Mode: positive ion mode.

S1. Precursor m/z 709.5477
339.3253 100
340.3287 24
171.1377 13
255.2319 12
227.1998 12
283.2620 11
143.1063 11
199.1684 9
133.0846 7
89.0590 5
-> By mass alone: 171.1377 C10H19O2+, 143.1063 C8H15O2+, 89.0590 C4H9O2+. No confident formula. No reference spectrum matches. It comes off at 470 s.

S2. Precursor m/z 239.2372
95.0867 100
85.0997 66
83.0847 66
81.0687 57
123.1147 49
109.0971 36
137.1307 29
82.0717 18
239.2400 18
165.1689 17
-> By mass alone: 83.0847 C6H11+. No confident formula. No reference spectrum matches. It comes off at 405 s.

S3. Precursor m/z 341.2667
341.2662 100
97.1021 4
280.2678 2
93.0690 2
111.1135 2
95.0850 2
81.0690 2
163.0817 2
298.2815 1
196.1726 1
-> By mass alone: 95.0850 C7H11+, 93.0690 C7H9+, 81.0690 C6H9+. No confident formula. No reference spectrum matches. It comes off at 329 s.

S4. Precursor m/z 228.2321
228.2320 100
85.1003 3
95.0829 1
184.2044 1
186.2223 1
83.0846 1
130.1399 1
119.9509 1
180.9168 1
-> Best ion formula, uncertain: C14H30NO+. Confidence 0.82. It comes off at 309 s.
Peak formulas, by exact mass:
- 83.0846 C6H11+ (C8H19NO lost)
- 85.1003 C6H13+ (C8H17NO lost)
- 184.2044 C12H26N+ (C2H4O lost)
- 228.2320 C14H30NO+ precursor
Chance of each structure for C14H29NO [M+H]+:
- 0.09 N-dodecylacetamide, CCCCCCCCCCCCNC(C)=O
- 0.03 7-methyl-7-nitrosotridecane, CCCCCCC(C)(CCCCCC)N=O
- 0.88 something else

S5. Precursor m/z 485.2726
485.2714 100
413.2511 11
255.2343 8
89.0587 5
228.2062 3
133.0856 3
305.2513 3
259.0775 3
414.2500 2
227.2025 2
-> By mass alone: 133.0856 C6H13O3+, 89.0587 C4H9O2+. Commonly read as 133.0856 (polyethylene glycol unit), 89.0587 (polyethylene glycol unit), though other structures fit. No confident formula. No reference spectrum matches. It comes off at 338 s.

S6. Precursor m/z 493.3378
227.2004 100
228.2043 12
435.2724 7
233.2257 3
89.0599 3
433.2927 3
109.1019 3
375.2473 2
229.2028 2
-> Likely formula C25H48O9 ([M+H]+, ion C25H49O9+). It comes off at 337 s.

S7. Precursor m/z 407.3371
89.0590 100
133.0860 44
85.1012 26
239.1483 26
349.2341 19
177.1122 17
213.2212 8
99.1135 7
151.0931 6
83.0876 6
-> [M+H]+ of C22H46O6; a weak lead is Laureth-5, CCCCCCCCCCCCOCCOCCOCCOCCOCCO or something close to it. Class: Organooxygen compounds. Confidence 0.70. It comes off at 326 s.
Peak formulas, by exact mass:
- 85.1012 C6H13+
- 213.2212 C14H29O+ (C8H18O5 lost)
- 239.1483 C10H23O6+ (C12H24 lost)
Chance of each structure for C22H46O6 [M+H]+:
- 0.70 Laureth-5, CCCCCCCCCCCCOCCOCCOCCOCCOCCO
- 0.04 CCCCCCCCC(C)CCOCCOCCOCCOCCOCCO
- 0.03 CCCCCCC(C)CCCCOCCOCCOCCOCCOCCO
- 0.23 something else

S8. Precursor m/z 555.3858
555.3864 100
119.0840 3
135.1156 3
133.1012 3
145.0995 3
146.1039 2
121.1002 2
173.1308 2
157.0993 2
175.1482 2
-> By mass alone: 135.1156 C10H15+, 121.1002 C9H13+. No confident formula. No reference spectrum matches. It comes off at 460 s.

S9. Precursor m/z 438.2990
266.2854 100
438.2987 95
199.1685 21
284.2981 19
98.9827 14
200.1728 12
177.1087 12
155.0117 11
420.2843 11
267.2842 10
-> No confident formula. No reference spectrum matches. It comes off at 295 s.

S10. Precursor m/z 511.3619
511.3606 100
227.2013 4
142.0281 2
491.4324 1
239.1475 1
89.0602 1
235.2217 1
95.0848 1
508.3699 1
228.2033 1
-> By mass alone: 95.0848 C7H11+. No confident formula. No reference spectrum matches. It comes off at 464 s.

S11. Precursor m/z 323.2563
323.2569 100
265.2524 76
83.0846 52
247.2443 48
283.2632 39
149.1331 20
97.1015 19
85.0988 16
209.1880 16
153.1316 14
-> Best ion formula, uncertain: C20H35O3+. A better scan would help confirm this. It comes off at 319 s.

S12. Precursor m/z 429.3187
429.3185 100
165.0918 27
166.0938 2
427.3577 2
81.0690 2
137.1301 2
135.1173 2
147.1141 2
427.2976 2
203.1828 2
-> Ion formula C22H46NaO6+; adduct and structure open. Another ion of the same compound would help confirm this. It comes off at 328 s.

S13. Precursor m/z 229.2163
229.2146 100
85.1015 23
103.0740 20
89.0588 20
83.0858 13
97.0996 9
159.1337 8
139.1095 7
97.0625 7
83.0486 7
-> Ion formula C14H29O2+; adduct and structure open. Class: Fatty Acyls. A better scan would help confirm this. Confidence 0.96. It comes off at 356 s.
Peak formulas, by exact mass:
- 83.0486 C5H7O+ (C9H22O lost)
- 83.0858 C6H11+ (C8H18O2 lost)
- 85.1015 C6H13+ (C8H16O2 lost)
- 103.0740 C5H11O2+ (C9H18 lost)
- 229.2146 C14H29O2+ precursor

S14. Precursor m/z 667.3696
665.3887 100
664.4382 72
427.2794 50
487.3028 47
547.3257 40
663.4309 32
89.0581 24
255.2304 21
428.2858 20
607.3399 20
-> No confident formula. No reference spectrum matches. It comes off at 338 s.

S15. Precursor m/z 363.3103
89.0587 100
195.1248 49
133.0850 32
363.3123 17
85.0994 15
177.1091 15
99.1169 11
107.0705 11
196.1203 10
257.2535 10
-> By mass alone: 133.0850 C6H13O3+, 89.0587 C4H9O2+. Commonly read as 133.0850 (polyethylene glycol unit), 89.0587 (polyethylene glycol unit), though other structures fit. No confident formula. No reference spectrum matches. It comes off at 328 s.

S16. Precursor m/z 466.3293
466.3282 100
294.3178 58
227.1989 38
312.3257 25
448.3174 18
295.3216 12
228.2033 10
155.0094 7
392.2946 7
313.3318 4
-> Ion formula C23H49NO6P+; adduct and structure open. It comes off at 335 s.

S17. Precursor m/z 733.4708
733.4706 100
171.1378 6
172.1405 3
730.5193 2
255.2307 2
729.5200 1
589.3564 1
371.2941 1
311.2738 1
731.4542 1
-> Likely formula C36H70O13 ([M+Na]+, ion C36H70NaO13+). It comes off at 355 s.

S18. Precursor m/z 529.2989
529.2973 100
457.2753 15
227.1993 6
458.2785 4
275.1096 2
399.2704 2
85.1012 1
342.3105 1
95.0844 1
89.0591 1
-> By mass alone: 89.0591 C4H9O2+, 85.1012 C6H13+. No confident formula. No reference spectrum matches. It comes off at 335 s.

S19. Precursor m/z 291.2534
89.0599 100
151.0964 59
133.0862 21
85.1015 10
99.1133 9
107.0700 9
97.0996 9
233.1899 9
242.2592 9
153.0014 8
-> Likely formula C16H34O4 ([M+H]+, ion C16H35O4+). Class: Organooxygen compounds. Confidence 0.71. It comes off at 278 s.
Peak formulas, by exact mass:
- 85.1015 C6H13+
- 107.0700 C4H11O3+ (C12H24O lost)
- 151.0964 C6H15O4+ (C10H20 lost)
Chance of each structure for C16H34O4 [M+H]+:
- 0.30 2-[2-(2-decoxyethoxy)ethoxy]ethanol, CCCCCCCCCCOCCOCCOCCO
- 0.70 something else

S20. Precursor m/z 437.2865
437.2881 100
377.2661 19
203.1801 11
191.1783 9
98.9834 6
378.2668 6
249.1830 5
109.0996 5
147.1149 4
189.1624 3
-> No confident formula. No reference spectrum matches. It comes off at 367 s.

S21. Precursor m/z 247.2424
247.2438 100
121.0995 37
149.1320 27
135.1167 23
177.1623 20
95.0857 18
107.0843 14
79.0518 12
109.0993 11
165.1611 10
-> By mass alone: 149.1320 C11H17+. No confident formula. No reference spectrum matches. It comes off at 320 s.

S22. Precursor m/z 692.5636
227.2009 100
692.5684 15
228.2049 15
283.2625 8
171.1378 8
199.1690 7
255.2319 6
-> Best ion formula, uncertain: C38H78NO9+. A better scan would help confirm this. It comes off at 503 s.

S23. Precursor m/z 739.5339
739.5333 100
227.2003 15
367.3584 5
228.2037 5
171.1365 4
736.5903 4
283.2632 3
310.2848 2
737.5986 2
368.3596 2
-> No confident formula. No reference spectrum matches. It comes off at 503 s.

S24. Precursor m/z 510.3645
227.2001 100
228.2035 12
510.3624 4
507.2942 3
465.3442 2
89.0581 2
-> Likely formula C25H48O9 ([M+NH4]+, ion C25H52NO9+). Confidence 0.79. It comes off at 336 s.
Peak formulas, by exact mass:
- 227.2001 C14H27O2+
- 510.3624 C25H52NO9+ precursor
Chance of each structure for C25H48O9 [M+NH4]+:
- 0.47 CCCCCCCCCCCC(=O)OCCOCCOCCOCCOCCOCCC(=O)O
- 0.17 CCCCCCCCCCCC(=O)OCCOCCOCCOCCOCCOCC(=O)OC
- 0.36 something else

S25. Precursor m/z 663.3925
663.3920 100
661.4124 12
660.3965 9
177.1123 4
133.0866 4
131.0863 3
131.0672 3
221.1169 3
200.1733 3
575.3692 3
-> No confident formula. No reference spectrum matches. It comes off at 287 s.

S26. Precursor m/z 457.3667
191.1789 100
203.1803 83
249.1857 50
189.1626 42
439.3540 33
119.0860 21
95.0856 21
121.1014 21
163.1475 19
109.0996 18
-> [M+H]+ of C30H48O3; probably Oleanolic acid, CC1(C)CCC2(C(=O)O)CCC3(C)C(=CCC4C5(C)CCC(O)C(C)(C)C5CCC43C)C2C1 or a near isomer. A better scan would help confirm this. Confidence 0.77. It comes off at 359 s.
Peak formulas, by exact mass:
- 95.0856 C7H11+
- 121.1014 C9H13+
- 163.1475 C12H19+
- 189.1626 C14H21+
- 191.1789 C14H23+
- 439.3540 C30H47O2+ (H2O lost)
Chance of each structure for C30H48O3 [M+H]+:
- 0.18 Oleanolic acid, CC1(C)CCC2(C(=O)O)CCC3(C)C(=CCC4C5(C)CCC(O)C(C)(C)C5CCC43C)C2C1
- 0.09 Katonic acid, CC1(C(=O)O)CCC2(C)CCC3(C)C(=CCC4C5(C)CCC(O)C(C)(C)C5CCC43C)C2C1
- 0.09 Maprounic acid b805169k075, CC1CCC2(C)CCC3(C)C(=CCC4C5(C)CCC(O)C(C)(C)C5CCC43C)C2C1C(=O)O
- 0.08 Ursolic acid (Malol), CC1CC(C(=O)O)C2CCC3(C)C(=CCC4C5(C)CCC(O)C(C)(C)C5CCC43C)C2C1C
- 0.08 Dulcioic acid, CC1C(C(=O)O)CCC2(C)CCC3(C)C(=CCC4C5(C)CCC(O)C(C)(C)C5CCC43C)C12
- 0.48 something else

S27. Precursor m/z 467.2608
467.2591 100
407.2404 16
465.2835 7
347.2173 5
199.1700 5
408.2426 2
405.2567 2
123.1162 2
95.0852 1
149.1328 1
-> Best ion formula, uncertain: C23H40NaO8+. A better scan would help confirm this. Confidence 0.80. It comes off at 293 s.
Peak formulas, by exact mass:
- 95.0852 C7H11+
- 123.1162 C9H15+
- 347.2173 C19H32NaO4+ (C4H8O4 lost)
- 407.2404 C23H35O6+ (H5NaO2 lost)
- 467.2591 C23H40NaO8+ precursor

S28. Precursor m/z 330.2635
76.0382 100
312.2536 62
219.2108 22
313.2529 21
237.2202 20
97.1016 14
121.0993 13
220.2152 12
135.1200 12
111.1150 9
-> Ion formula C18H36NO4+; adduct and structure open. A better scan would help confirm this. It comes off at 293 s.

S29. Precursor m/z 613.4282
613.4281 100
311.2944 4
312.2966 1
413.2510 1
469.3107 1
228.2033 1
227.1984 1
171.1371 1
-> Best ion formula, uncertain: C32H62NaO9+. Another ion of the same compound would help confirm this. It comes off at 440 s.

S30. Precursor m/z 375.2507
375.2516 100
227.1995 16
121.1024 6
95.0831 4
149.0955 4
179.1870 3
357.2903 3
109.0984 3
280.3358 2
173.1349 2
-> By mass alone: 149.0955 C10H13O+. No confident formula. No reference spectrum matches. It comes off at 317 s.

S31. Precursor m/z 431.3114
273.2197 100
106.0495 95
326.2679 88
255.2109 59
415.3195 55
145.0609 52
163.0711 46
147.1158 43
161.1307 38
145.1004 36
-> Best ion formula, uncertain: C22H43N2O6+. Confidence 0.53. It comes off at 288 s.
Peak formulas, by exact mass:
- 106.0495 C3H8NO3+
- 145.0609 C5H9N2O3+
- 145.1004 C11H13+
- 147.1158 C11H15+
- 161.1307 C12H17+
- 163.0711 C5H11N2O4+
- 273.2197 C19H29O+ (C3H14N2O5 lost)
- 326.2679 C19H36NO3+ (C3H7NO3 lost)

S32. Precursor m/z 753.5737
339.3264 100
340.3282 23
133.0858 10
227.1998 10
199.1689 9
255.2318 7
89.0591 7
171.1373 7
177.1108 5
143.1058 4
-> By mass alone: 171.1373 C10H19O2+, 133.0858 C6H13O3+, 89.0591 C4H9O2+. No confident formula. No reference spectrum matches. It comes off at 468 s.

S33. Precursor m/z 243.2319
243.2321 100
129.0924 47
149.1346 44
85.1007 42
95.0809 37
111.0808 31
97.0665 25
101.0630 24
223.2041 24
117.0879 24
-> By mass alone: 85.1007 C6H13+. No confident formula. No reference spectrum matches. It comes off at 374 s.

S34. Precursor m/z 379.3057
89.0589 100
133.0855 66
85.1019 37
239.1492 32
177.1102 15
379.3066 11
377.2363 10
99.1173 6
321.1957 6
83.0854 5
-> Best ion formula, uncertain: C20H43O6+. A better scan would help confirm this. Confidence 0.68. It comes off at 279 s.
Peak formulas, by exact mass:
- 83.0854 C6H11+
- 89.0589 C4H9O2+
- 99.1173 C7H15+
- 133.0855 C6H13O3+
- 177.1102 C8H17O4+
- 379.3066 C20H43O6+ precursor
Chance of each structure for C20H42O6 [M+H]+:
- 0.24 2-[2-[2-[2-(2-decoxyethoxy)ethoxy]ethoxy]ethoxy]ethanol, CCCCCCCCCCOCCOCCOCCOCCOCCO
- 0.04 CCCCCCC(C)CCOCCOCCOCCOCCOCCO
- 0.03 CC(C)CCCCCCCOCCOCCOCCOCCOCCO
- 0.03 CCCC(C)CCCCCOCCOCCOCCOCCOCCO
- 0.03 CCC(C)CCCCCCOCCOCCOCCOCCOCCO
- 0.63 something else

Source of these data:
Species: Homo sapiens
Instrument: maXis
Study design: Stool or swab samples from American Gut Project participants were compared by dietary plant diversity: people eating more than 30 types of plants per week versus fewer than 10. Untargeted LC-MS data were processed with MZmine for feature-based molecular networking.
Method: maXis QTOF LC-MS
Project: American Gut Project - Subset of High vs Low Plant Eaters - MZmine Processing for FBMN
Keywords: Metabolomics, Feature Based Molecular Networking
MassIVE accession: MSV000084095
